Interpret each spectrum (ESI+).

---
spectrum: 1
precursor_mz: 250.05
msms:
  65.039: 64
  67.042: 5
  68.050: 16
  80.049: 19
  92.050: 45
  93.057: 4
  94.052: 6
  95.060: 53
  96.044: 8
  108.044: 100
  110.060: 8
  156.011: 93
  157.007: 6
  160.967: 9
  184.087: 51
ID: By mass alone: 110.060 C6H8NO+, 108.044 C6H6NO+, 96.044 C5H6NO+, 95.060 C5H7N2+, 92.050 C6H6N+, 80.049 C5H6N+, 68.050 C4H6N+, 65.039 C5H5+. Retention time: 845 s.

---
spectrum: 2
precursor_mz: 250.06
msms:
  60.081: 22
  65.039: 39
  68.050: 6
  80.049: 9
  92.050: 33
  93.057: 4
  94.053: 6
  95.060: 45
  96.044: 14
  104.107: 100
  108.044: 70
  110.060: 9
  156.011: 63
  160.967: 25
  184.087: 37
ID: By mass alone: 110.060 C6H8NO+, 108.044 C6H6NO+, 96.044 C5H6NO+, 95.060 C5H7N2+, 92.050 C6H6N+, 80.049 C5H6N+, 68.050 C4H6N+, 65.039 C5H5+, 60.081 C3H10N+. Retention time: 926 s.

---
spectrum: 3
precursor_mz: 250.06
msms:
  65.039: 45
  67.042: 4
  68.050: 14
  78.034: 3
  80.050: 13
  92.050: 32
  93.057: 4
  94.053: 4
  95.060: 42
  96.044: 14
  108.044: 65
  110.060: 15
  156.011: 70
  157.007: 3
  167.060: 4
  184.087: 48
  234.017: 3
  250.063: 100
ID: By mass alone: 110.060 C6H8NO+, 108.044 C6H6NO+, 96.044 C5H6NO+, 95.060 C5H7N2+, 92.050 C6H6N+, 80.050 C5H6N+, 68.050 C4H6N+, 65.039 C5H5+. Retention time: 827 s.

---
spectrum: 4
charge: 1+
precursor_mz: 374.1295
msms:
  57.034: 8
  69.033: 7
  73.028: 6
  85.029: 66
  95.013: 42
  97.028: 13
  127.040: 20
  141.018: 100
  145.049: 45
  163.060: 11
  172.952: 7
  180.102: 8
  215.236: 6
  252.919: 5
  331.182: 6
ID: By mass alone: 97.028 C5H5O2+, 95.013 C5H3O2+, 85.029 C4H5O2+, 73.028 C3H5O2+, 69.033 C4H5O+, 57.034 C3H5O+. Retention time: 766 s.

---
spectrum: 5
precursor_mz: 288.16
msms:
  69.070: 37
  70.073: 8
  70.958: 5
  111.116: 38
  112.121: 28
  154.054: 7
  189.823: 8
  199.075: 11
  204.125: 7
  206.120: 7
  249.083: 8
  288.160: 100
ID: By mass alone: 111.116 C8H15+, 69.070 C5H9+. Retention time: 1108 s.

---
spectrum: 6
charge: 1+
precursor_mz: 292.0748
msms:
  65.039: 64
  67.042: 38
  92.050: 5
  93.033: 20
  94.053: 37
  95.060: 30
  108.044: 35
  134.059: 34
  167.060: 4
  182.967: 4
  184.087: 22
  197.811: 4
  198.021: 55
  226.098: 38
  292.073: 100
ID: By mass alone: 108.044 C6H6NO+, 95.060 C5H7N2+, 93.033 C6H5O+, 92.050 C6H6N+, 65.039 C5H5+. Retention time: 1053 s.

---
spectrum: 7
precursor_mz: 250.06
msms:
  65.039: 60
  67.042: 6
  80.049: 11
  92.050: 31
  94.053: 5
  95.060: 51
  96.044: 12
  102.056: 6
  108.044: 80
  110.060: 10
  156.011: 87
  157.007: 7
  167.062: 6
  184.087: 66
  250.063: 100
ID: By mass alone: 110.060 C6H8NO+, 108.044 C6H6NO+, 96.044 C5H6NO+, 95.060 C5H7N2+, 92.050 C6H6N+, 80.049 C5H6N+, 65.039 C5H5+. Retention time: 1071 s.

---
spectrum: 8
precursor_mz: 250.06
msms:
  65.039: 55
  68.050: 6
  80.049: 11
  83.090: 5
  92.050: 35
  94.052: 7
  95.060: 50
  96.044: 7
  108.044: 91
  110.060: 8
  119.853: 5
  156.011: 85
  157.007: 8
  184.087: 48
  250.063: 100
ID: By mass alone: 110.060 C6H8NO+, 108.044 C6H6NO+, 96.044 C5H6NO+, 95.060 C5H7N2+, 80.049 C5H6N+, 68.050 C4H6N+, 65.039 C5H5+. Retention time: 1198 s.

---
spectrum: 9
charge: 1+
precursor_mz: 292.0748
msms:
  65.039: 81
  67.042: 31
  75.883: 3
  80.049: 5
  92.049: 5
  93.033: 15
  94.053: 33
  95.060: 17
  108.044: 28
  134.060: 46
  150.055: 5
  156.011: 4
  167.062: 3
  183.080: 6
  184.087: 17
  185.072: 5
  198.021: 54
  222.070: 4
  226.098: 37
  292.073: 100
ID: By mass alone: 134.060 C8H8NO+, 108.044 C6H6NO+, 95.060 C5H7N2+, 93.033 C6H5O+, 80.049 C5H6N+, 65.039 C5H5+. Retention time: 1021 s.

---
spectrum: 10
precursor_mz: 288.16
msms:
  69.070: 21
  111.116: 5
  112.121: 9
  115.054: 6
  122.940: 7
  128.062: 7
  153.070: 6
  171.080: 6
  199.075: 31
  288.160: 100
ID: By mass alone: 115.054 C9H7+, 111.116 C8H15+, 69.070 C5H9+. Retention time: 900 s.

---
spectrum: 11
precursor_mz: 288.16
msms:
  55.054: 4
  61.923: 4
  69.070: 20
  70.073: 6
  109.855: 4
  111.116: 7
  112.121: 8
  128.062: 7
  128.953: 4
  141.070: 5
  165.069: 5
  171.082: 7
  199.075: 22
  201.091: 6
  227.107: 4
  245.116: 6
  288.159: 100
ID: By mass alone: 141.070 C11H9+, 111.116 C8H15+, 69.070 C5H9+, 55.054 C4H7+. Retention time: 1044 s.

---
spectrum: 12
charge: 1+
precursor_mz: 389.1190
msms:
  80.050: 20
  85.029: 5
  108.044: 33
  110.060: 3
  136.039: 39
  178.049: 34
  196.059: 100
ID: By mass alone: 108.044 C6H6NO+, 80.050 C5H6N+. Retention time: 769 s.

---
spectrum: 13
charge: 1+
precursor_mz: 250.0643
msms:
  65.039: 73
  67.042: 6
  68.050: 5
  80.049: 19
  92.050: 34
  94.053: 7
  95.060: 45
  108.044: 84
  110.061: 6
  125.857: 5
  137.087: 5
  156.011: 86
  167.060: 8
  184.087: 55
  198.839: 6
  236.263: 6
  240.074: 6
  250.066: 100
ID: By mass alone: 108.044 C6H6NO+, 95.060 C5H7N2+, 92.050 C6H6N+, 80.049 C5H6N+, 68.050 C4H6N+, 65.039 C5H5+. Retention time: 1230 s.

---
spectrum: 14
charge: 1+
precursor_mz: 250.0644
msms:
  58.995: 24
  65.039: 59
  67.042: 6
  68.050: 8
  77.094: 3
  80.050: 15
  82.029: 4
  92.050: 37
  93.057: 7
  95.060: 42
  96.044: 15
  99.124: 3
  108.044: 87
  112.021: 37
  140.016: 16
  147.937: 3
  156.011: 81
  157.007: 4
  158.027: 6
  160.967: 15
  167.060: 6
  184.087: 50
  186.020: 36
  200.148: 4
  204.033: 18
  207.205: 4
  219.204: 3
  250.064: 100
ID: By mass alone: 108.044 C6H6NO+, 96.044 C5H6NO+, 92.050 C6H6N+, 80.050 C5H6N+, 68.050 C4H6N+, 65.039 C5H5+. Retention time: 877 s.

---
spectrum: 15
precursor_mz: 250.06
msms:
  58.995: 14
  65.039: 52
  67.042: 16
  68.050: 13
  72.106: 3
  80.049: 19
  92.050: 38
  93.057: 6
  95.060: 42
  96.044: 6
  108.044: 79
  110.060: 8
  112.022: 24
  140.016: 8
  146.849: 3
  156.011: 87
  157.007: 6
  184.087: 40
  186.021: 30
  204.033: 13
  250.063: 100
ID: By mass alone: 110.060 C6H8NO+, 108.044 C6H6NO+, 96.044 C5H6NO+, 95.060 C5H7N2+, 92.050 C6H6N+, 80.049 C5H6N+, 68.050 C4H6N+, 65.039 C5H5+. Retention time: 861 s.

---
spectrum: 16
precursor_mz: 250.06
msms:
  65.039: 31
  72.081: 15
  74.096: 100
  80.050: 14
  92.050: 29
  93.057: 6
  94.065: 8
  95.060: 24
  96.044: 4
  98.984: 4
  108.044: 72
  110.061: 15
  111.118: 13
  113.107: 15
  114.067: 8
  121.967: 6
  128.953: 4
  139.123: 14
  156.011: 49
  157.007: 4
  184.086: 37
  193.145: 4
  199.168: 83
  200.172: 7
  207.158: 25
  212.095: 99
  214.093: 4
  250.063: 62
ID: By mass alone: 113.107 C6H13N2+, 108.044 C6H6NO+, 95.060 C5H7N2+, 94.065 C6H8N+, 92.050 C6H6N+, 80.050 C5H6N+, 74.096 C4H12N+, 72.081 C4H10N+, 65.039 C5H5+. Retention time: 1136 s.

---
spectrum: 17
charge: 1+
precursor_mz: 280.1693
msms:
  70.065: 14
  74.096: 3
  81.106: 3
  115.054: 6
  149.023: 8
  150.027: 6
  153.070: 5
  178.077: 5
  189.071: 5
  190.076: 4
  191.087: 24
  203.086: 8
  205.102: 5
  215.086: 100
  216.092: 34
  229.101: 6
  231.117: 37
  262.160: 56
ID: By mass alone: 115.054 C9H7+, 70.065 C4H8N+. Retention time: 944 s.

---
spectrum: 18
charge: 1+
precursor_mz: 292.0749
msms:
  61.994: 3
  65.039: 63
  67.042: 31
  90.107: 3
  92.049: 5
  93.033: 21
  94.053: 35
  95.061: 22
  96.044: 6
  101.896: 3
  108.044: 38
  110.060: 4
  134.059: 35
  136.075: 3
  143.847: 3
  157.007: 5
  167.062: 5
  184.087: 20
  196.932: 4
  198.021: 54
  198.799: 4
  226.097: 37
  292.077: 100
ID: By mass alone: 136.075 C8H10NO+, 110.060 C6H8NO+, 108.044 C6H6NO+, 96.044 C5H6NO+, 95.061 C5H7N2+, 93.033 C6H5O+, 65.039 C5H5+. Retention time: 942 s.

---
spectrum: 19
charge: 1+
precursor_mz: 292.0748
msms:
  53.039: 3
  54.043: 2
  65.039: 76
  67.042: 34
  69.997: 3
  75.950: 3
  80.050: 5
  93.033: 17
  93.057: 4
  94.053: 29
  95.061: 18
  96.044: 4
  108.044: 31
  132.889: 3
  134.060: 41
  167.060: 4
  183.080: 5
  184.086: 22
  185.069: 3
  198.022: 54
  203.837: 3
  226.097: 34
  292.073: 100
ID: By mass alone: 108.044 C6H6NO+, 93.033 C6H5O+, 80.050 C5H6N+, 65.039 C5H5+. Retention time: 974 s.

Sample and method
Organism: Homo sapiens
Instrument: Q Exactive
Study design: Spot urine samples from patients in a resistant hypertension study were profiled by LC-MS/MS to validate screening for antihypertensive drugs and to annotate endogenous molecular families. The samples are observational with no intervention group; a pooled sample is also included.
Method: pHILIC, Q Exactive, positive mode MS/MS
Material: urine
Extract: chloroform/methanol/water (1:3:1)
Clinical group: resistant hypertension patients
Smoking: NonSmoker
Data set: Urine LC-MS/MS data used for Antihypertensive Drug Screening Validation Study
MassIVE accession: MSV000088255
